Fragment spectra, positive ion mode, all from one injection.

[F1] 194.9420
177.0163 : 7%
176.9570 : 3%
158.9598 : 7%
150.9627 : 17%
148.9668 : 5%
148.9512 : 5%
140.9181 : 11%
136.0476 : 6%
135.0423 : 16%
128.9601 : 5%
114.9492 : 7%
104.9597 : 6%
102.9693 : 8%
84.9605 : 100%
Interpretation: Reads as inorganic or metal-containing ion. Estimated probability 0.65. Eluted at 0.9 min.

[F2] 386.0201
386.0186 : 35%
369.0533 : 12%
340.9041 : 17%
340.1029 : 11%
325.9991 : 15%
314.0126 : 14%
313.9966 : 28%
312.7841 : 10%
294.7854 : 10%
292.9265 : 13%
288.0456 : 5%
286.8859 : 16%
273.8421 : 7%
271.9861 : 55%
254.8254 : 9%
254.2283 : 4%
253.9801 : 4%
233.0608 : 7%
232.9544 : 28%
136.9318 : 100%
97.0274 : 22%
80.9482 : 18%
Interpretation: Reads as inorganic or metal-containing ion. Estimated probability 0.65. Eluted at 2.1 min.

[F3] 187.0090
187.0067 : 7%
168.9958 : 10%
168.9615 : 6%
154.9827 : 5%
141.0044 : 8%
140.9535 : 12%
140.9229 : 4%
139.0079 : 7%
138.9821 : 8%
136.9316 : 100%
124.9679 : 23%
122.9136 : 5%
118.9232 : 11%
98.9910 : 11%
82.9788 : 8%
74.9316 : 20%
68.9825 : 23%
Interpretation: Reads as inorganic or metal-containing ion. Estimated probability 0.65. Eluted at 2.8 min.

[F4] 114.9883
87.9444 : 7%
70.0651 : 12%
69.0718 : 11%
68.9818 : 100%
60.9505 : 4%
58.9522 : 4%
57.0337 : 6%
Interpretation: Reads as inorganic or metal-containing ion. Estimated probability 0.80. Eluted at 2.2 min.

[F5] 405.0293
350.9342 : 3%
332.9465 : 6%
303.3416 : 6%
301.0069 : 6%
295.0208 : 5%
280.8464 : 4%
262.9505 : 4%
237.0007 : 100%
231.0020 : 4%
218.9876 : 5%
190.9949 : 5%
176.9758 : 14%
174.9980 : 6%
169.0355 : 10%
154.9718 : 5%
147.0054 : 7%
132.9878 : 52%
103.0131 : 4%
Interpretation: Ranked ion formulas (unconfirmed): C12H14N4O8PS+ 0.10. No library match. Eluted at 2.4 min.

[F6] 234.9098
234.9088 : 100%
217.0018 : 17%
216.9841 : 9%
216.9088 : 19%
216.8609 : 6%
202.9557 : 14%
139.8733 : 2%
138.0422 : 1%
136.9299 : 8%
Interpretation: Reads as inorganic or metal-containing ion. Estimated probability 0.65. Eluted at 3.0 min.

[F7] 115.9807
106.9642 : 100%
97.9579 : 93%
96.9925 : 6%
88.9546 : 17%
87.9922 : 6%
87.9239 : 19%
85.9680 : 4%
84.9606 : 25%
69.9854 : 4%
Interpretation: Reads as inorganic or metal-containing ion. Estimated probability 0.80. Eluted at 0.8 min.

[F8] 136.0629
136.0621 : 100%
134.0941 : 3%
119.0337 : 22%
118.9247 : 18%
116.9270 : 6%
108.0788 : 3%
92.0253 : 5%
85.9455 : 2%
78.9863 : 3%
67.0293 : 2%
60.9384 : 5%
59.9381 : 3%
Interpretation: The ion is C5H6N5+. Eluted at 2.1 min.

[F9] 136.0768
136.0762 : 34% [precursor]
119.0489 : 47% [C8H7O+ (loss of NH3)]
118.9207 : 14%
118.0633 : 6%
109.0654 : 4% [C7H9O+ (loss of HCN)]
107.0491 : 11% [C7H7O+ (loss of CH3N)]
91.0555 : 100% [C7H7+ (loss of CH3NO)]
88.0012 : 3%
65.0357 : 3%
Interpretation: The ion is C8H10NO+. This scan alone may not settle the call. Estimated probability 0.98. Eluted at 2.8 min.

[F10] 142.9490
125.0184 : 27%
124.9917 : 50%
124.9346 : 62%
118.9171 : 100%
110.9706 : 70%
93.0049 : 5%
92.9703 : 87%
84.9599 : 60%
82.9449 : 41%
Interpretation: Reads as inorganic or metal-containing ion. Estimated probability 0.65. Eluted at 2.7 min.

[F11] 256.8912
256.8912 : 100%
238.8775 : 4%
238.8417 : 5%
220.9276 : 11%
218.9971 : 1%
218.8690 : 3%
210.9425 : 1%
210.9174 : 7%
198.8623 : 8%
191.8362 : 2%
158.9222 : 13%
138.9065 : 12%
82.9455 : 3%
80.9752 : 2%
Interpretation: Reads as inorganic or metal-containing ion. Estimated probability 0.65. Eluted at 2.2 min.

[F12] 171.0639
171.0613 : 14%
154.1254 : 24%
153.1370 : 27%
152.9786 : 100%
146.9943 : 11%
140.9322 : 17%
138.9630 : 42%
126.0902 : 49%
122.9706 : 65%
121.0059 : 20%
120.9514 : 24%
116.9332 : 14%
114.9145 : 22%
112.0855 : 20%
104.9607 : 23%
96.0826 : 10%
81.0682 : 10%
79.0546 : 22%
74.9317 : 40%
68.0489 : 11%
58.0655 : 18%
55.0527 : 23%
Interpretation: No confident formula. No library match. Eluted at 2.9 min.

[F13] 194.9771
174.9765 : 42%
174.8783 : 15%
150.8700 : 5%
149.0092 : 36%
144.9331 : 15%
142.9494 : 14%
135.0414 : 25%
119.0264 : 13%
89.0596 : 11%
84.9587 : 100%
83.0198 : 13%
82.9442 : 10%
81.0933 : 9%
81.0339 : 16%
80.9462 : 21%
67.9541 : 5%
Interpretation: No confident formula. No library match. Eluted at 2.5 min.

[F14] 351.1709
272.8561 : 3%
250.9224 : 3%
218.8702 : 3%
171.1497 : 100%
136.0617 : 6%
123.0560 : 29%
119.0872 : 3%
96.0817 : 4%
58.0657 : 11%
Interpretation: No confident formula. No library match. Eluted at 2.6 min.

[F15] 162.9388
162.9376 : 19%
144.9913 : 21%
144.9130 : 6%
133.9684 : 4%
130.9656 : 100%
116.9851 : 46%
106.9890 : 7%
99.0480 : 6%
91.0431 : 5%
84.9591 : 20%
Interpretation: Reads as inorganic or metal-containing ion. Estimated probability 0.80. Eluted at 1.1 min.

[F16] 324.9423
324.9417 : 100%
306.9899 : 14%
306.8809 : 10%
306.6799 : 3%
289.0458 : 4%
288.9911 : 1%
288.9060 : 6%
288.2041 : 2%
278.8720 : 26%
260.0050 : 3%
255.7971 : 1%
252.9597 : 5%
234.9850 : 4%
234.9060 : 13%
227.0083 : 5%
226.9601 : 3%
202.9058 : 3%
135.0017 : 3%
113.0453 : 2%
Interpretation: Reads as inorganic or metal-containing ion. Estimated probability 0.65. Eluted at 2.0 min.

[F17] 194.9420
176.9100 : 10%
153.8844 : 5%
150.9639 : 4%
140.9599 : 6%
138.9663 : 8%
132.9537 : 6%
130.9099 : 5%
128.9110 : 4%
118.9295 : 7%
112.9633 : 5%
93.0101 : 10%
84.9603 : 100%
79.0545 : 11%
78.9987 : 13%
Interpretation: Reads as inorganic or metal-containing ion. Estimated probability 0.65. Eluted at 0.2 min.

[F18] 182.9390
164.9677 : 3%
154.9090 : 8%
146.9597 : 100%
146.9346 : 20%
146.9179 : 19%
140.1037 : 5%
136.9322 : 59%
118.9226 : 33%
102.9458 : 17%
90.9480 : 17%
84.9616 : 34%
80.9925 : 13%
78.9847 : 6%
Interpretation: Reads as inorganic or metal-containing ion. Estimated probability 0.80. Eluted at 1.0 min.

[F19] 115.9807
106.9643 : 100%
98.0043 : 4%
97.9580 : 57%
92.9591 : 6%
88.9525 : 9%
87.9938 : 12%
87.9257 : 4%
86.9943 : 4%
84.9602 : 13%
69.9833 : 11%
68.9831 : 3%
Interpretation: Reads as inorganic or metal-containing ion. Estimated probability 0.80. Eluted at 0.3 min.

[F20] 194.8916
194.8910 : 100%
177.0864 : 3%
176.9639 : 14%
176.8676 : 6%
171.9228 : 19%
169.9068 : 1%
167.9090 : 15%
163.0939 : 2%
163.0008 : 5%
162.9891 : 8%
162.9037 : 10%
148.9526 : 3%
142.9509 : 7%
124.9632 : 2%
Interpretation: Reads as inorganic or metal-containing ion. Estimated probability 0.65. Eluted at 2.6 min.

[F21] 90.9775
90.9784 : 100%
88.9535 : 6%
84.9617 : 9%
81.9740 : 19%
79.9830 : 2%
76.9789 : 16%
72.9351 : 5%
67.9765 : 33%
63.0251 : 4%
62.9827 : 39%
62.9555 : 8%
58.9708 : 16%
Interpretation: Reads as inorganic or metal-containing ion. Estimated probability 0.80. Eluted at 0.3 min.

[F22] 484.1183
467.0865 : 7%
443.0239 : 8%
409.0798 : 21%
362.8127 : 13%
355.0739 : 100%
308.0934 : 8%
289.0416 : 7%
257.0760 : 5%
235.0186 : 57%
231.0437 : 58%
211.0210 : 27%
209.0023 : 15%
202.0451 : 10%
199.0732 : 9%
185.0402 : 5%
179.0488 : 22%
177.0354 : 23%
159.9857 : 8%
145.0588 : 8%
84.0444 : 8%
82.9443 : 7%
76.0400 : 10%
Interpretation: Precursor loses C5H7NO3 to 355.0739. Ranked ion formulas (unconfirmed): C21H23N3NaO7S+ 0.09. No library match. Eluted at 2.9 min.

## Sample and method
Species: Mus musculus
Instrument: 6545 Q-TOF LC/MS
Sample metadata: treatment: IL-10 engineered extracellular vesicles; latitude and longitude as deposited: 40.00 N, 83.02 W; material: bronchoalveolar lavage fluid; health: ARDS (acute respiratory distress syndrome); extract: chloroform-methanol-water (1:3:1)
Data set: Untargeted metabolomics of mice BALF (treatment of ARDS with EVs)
